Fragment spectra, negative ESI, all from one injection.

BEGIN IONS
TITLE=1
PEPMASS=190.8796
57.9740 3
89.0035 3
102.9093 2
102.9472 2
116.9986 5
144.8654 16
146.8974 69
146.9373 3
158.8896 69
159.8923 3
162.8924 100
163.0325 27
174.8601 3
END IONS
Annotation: Likely inorganic or metal-containing ion. The spectrum may be mixed. Eluted at 1729 s. CE 21.5.

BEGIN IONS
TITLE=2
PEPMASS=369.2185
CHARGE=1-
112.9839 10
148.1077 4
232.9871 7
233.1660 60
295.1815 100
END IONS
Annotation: Formula candidates: C22H29N2O3-, score 0.87. If right, neutral C22H30N2O3, [M-H]-. Assuming C22H29N2O3-: peaks explained: 295.1815 C19H23N2O-, 233.1660 C14H21N2O-. Eluted at 1729 s. CE 21.5.

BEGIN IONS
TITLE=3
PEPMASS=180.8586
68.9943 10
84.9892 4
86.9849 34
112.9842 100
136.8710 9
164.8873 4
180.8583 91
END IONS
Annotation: Likely inorganic or metal-containing ion. The spectrum may be mixed. Eluted at 1729 s. CE 21.5.

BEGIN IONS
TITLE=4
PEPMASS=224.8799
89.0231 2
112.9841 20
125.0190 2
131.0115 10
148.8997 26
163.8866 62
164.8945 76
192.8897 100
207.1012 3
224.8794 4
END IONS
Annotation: Likely inorganic or metal-containing ion. Eluted at 1729 s. CE 21.5.

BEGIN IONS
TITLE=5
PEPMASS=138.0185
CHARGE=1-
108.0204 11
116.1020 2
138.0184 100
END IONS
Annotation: Likely inorganic or metal-containing ion. A better scan would help confirm this. Eluted at 1729 s. CE 21.5.

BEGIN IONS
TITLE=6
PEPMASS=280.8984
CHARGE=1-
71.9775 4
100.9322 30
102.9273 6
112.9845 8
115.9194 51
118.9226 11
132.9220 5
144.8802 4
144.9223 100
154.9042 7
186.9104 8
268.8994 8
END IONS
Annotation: Likely inorganic or metal-containing ion. Eluted at 1729 s. CE 21.5.

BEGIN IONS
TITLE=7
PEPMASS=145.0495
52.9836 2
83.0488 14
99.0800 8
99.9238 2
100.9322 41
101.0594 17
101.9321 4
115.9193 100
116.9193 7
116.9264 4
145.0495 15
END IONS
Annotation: Likely inorganic or metal-containing ion. The spectrum may be mixed. Eluted at 1729 s. CE 21.5.

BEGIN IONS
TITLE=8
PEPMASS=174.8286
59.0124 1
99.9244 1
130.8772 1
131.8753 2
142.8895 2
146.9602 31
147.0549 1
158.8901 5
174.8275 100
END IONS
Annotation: Likely inorganic or metal-containing ion. The spectrum may be mixed. Eluted at 1730 s. CE 21.5.

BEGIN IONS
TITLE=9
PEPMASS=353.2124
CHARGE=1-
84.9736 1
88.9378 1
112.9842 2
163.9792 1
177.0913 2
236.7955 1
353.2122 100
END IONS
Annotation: Best ion formula, uncertain: C23H29O3-. A better scan would help confirm this. Eluted at 1730 s. CE 21.5.

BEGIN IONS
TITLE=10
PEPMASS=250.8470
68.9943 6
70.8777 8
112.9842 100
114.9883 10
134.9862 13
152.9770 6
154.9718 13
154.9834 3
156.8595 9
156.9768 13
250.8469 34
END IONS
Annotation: Likely inorganic or metal-containing ion. The spectrum may be mixed. Eluted at 1730 s. CE 21.5.

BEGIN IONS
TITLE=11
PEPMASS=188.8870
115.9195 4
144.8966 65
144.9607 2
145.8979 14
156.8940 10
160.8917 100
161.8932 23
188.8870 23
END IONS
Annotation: Likely inorganic or metal-containing ion. Eluted at 1731 s. CE 21.5.

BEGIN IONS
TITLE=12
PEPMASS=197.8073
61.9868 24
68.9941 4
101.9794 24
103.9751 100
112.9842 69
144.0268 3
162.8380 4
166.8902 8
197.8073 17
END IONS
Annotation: Likely inorganic or metal-containing ion. The spectrum may be mixed. Eluted at 1731 s. CE 21.5.

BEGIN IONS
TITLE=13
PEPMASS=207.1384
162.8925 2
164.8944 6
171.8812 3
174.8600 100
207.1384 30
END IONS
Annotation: Likely inorganic or metal-containing ion. The spectrum may be mixed. Eluted at 1732 s. CE 21.5.

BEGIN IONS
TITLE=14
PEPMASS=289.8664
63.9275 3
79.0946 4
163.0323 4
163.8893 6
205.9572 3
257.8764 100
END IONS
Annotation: Likely inorganic or metal-containing ion. Eluted at 1732 s. CE 21.5.

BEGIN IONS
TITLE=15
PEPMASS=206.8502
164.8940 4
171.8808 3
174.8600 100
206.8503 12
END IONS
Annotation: Likely inorganic or metal-containing ion. Eluted at 1733 s. CE 21.5.

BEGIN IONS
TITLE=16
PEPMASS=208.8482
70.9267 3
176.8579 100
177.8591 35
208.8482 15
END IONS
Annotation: Likely inorganic or metal-containing ion. Eluted at 1733 s. CE 21.5.

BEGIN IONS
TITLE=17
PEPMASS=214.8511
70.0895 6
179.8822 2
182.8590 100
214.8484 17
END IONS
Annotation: Likely inorganic or metal-containing ion. A better scan would help confirm this. The spectrum may be mixed. Eluted at 1733 s. CE 21.5.

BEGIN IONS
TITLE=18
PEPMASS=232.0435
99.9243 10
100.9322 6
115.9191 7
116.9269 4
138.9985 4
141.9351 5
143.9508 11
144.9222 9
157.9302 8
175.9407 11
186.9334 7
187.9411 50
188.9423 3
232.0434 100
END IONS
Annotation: Likely inorganic or metal-containing ion. The spectrum may be mixed. Eluted at 1733 s. CE 21.5.

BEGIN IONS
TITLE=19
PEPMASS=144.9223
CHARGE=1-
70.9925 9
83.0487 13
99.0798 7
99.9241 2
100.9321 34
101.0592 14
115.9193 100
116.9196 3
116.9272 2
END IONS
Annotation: Likely inorganic or metal-containing ion. Eluted at 1734 s. CE 21.5.

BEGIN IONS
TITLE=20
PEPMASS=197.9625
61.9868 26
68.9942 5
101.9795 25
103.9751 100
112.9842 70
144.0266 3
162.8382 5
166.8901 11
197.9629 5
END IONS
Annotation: Likely inorganic or metal-containing ion. Eluted at 1736 s. CE 21.5.

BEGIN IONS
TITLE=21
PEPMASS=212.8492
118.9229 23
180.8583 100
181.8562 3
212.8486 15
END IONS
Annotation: Likely inorganic or metal-containing ion. Eluted at 1736 s. CE 21.5.

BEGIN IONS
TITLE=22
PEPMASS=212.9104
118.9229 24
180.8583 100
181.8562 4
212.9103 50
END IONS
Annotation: Likely inorganic or metal-containing ion. The spectrum may be mixed. Eluted at 1736 s. CE 21.5.

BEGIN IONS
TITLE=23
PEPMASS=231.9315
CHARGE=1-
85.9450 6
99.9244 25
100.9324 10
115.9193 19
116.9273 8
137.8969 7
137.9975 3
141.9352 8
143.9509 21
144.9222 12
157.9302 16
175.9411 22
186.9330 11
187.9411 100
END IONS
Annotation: Likely inorganic or metal-containing ion. Eluted at 1736 s. CE 21.5.

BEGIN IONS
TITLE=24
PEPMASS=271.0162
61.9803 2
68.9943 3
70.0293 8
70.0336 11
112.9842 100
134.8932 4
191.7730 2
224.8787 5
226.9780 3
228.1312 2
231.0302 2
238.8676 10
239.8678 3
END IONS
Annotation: Likely inorganic or metal-containing ion. Eluted at 1736 s. CE 21.5.

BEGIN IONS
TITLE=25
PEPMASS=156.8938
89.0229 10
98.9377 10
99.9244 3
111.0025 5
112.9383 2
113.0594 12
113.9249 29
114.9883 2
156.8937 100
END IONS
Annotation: Likely inorganic or metal-containing ion. The spectrum may be mixed. Eluted at 1736 s. CE 21.5.

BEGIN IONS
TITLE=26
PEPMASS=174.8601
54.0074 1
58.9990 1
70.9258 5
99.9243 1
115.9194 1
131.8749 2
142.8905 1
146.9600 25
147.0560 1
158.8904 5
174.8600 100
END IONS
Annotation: Likely inorganic or metal-containing ion. The spectrum may be mixed. Eluted at 1736 s. CE 21.5.

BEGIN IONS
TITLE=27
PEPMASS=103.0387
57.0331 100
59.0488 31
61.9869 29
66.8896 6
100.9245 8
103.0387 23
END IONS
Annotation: Mass differences fit CO2 to 59.0488, CH2O2 to 57.0331. Eluted at 1737 s. CE 21.5.

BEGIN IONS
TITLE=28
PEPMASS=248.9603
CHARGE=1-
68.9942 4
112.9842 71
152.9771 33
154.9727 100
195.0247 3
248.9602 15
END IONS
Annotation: Likely inorganic or metal-containing ion. Eluted at 1737 s. CE 21.5.

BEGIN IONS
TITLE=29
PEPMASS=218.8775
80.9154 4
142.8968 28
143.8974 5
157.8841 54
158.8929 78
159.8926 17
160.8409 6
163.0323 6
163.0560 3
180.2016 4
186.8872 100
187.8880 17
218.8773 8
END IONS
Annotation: Likely inorganic or metal-containing ion. Eluted at 1737 s. CE 21.5.

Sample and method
Species: Solanum lycopersicum
Mass spectrometer: Thermo Q Exactive Plus Orbitrap
Study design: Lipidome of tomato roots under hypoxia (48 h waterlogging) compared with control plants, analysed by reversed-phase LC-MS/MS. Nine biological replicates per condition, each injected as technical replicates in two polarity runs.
Treatment: control (no waterlogging)
Method: C30 reversed phase, negative mode
Extract: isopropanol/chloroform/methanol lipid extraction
Strain: Moneymaker
Material: roots
Project: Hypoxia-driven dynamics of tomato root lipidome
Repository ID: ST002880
